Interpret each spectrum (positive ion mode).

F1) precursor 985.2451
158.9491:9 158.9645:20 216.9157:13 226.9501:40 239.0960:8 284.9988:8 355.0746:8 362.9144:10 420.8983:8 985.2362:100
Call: Reads as siloxane background ion. This scan alone may not settle the call. Observed at 9.2 min.

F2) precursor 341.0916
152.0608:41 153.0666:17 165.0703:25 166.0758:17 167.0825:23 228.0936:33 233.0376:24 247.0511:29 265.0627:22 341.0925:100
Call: Tentatively (4-methylphenyl) diphenyl phosphate, Cc1ccc(OP(=O)(Oc2ccccc2)Oc2ccccc2)cc1 or a related isomer (C19H17O4P, [M+H]+). Observed at 6.3 min.
Chance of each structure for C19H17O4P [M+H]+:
- (4-methylphenyl) diphenyl phosphate, Cc1ccc(OP(=O)(Oc2ccccc2)Oc2ccccc2)cc1: 0.30
- Diphenylcresyl phosphate, Cc1ccccc1OP(=O)(Oc1ccccc1)Oc1ccccc1: 0.27
- none of these: 0.43

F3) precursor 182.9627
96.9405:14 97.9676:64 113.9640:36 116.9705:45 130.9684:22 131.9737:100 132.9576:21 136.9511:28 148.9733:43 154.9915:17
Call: No confident formula. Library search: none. Observed at 12.5 min.

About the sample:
Source given for the study: animalia
Acquired on: maXis
Preparation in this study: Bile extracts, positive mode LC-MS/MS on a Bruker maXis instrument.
Material: bile
Method: positive mode LC-MS/MS, maXis
Study: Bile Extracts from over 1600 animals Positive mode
